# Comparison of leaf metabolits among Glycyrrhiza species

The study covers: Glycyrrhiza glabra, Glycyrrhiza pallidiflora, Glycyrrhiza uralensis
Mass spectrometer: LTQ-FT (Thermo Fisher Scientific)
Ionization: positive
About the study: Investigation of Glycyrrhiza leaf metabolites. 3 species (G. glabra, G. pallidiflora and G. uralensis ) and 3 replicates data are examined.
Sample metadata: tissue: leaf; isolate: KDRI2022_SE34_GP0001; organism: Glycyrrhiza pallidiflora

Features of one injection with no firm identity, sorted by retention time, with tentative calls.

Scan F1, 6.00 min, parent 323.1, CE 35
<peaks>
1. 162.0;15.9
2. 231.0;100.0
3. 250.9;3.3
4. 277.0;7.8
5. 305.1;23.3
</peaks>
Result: Tentative composition C15H24NaO6+. This spectrum alone may not be enough to confirm it.

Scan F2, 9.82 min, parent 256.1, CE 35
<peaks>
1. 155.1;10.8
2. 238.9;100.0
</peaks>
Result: Tentative composition C9H22NO7+. This spectrum alone may not be enough to confirm it.

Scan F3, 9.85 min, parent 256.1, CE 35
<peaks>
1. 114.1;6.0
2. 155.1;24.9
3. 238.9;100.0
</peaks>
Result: Tentative composition C9H22NO7+. This spectrum alone may not be enough to confirm it.

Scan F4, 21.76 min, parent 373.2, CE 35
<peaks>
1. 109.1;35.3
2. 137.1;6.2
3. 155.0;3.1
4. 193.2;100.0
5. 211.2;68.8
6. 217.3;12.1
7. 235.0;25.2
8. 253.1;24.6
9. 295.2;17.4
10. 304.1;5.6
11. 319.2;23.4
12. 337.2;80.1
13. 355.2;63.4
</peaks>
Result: Tentative composition C19H33O7+. This spectrum alone may not be enough to confirm it.

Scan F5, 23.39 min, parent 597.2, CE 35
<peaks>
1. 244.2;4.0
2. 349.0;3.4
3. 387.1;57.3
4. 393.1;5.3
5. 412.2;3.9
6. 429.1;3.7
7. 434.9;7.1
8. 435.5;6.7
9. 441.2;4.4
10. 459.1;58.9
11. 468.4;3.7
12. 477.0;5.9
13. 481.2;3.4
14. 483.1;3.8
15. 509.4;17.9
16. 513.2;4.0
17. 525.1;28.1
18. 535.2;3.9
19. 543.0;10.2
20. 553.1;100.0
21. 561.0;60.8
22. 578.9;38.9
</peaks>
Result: Tentative composition C27H33O15+. This spectrum alone may not be enough to confirm it.

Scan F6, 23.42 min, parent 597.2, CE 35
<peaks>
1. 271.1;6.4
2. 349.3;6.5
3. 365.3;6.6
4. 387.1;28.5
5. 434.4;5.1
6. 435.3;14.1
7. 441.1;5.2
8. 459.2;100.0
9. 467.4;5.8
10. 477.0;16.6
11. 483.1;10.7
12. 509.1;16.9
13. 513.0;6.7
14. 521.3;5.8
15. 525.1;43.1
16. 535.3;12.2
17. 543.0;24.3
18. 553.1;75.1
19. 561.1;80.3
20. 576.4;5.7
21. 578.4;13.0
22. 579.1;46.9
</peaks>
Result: Tentative composition C27H33O15+. This spectrum alone may not be enough to confirm it.

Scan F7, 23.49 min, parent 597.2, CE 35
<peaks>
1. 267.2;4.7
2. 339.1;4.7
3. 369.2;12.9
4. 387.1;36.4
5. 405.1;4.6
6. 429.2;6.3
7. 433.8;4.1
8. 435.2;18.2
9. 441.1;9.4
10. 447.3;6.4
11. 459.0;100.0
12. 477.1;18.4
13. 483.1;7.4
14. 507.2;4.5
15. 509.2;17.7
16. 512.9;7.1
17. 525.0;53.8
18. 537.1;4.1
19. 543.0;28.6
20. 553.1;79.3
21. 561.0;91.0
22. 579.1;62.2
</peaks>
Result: Tentative composition C27H33O15+. This spectrum alone may not be enough to confirm it.

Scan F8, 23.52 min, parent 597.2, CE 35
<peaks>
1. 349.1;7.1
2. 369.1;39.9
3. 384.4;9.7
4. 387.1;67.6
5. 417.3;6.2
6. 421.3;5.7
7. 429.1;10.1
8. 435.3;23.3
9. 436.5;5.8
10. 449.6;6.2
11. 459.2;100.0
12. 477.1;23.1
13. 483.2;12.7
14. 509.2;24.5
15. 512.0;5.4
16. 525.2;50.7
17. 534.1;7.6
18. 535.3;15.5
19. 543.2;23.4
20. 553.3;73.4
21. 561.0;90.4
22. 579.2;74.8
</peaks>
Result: Tentative composition C27H33O15+. This spectrum alone may not be enough to confirm it.

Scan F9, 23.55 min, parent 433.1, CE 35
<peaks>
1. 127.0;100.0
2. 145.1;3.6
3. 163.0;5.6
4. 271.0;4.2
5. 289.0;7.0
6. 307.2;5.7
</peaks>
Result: Tentative composition C18H25O12+. This spectrum alone may not be enough to confirm it. Confidence 0.69.

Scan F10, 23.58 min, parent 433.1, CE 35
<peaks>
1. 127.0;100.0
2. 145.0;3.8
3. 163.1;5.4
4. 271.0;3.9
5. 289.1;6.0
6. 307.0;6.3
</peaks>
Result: Tentative composition C18H25O12+. This spectrum alone may not be enough to confirm it. Confidence 0.65.

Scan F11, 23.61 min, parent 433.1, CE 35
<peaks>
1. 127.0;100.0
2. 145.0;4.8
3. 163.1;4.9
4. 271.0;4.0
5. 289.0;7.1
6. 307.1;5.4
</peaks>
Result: Tentative composition C18H25O12+. This spectrum alone may not be enough to confirm it. Confidence 0.71.

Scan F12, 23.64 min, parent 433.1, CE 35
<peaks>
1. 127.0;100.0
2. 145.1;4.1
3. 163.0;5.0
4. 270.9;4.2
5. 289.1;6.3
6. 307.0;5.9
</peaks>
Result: Tentative composition C18H25O12+. This spectrum alone may not be enough to confirm it.

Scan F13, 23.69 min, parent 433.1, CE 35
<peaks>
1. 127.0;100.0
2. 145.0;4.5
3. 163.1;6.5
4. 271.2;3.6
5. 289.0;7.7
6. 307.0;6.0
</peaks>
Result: Tentative composition C18H25O12+. This spectrum alone may not be enough to confirm it.

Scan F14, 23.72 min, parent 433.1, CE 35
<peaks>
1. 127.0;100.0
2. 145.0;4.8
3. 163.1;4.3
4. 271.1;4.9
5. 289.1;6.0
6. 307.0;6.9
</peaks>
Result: Tentative composition C18H25O12+. This spectrum alone may not be enough to confirm it.

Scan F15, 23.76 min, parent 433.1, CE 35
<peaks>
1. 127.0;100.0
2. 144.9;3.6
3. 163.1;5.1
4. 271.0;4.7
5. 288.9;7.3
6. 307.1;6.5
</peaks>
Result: Tentative composition C18H25O12+. This spectrum alone may not be enough to confirm it.

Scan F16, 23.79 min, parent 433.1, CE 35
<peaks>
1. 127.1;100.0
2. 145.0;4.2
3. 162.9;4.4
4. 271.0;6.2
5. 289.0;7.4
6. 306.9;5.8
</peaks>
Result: Tentative composition C18H25O12+. This spectrum alone may not be enough to confirm it. Confidence 0.62.

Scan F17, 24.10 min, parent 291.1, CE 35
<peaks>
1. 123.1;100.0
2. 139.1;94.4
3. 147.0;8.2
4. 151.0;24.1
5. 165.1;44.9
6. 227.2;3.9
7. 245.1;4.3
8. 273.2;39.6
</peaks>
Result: Tentative composition C15H15O6+. This spectrum alone may not be enough to confirm it.

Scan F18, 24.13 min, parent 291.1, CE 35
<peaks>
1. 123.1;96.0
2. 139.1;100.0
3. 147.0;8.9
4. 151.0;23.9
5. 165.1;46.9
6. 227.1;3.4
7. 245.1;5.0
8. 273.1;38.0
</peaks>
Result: Tentative composition C15H15O6+. This spectrum alone may not be enough to confirm it.

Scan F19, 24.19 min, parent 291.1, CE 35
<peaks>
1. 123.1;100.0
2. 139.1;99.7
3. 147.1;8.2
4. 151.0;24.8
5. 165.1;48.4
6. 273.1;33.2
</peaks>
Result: Tentative composition C15H15O6+. This spectrum alone may not be enough to confirm it.

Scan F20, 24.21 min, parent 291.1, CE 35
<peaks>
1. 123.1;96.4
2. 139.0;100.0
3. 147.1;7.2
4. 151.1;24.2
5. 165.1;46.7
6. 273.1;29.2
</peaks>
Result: Tentative composition C15H15O6+. This spectrum alone may not be enough to confirm it.

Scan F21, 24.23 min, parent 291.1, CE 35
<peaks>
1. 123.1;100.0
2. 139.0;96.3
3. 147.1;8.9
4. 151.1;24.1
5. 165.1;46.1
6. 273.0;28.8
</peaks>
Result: Tentative composition C15H15O6+. This spectrum alone may not be enough to confirm it.

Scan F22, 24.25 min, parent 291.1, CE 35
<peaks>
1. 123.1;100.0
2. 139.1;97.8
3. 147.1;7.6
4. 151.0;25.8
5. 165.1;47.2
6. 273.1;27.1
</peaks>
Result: Tentative composition C15H15O6+. This spectrum alone may not be enough to confirm it.
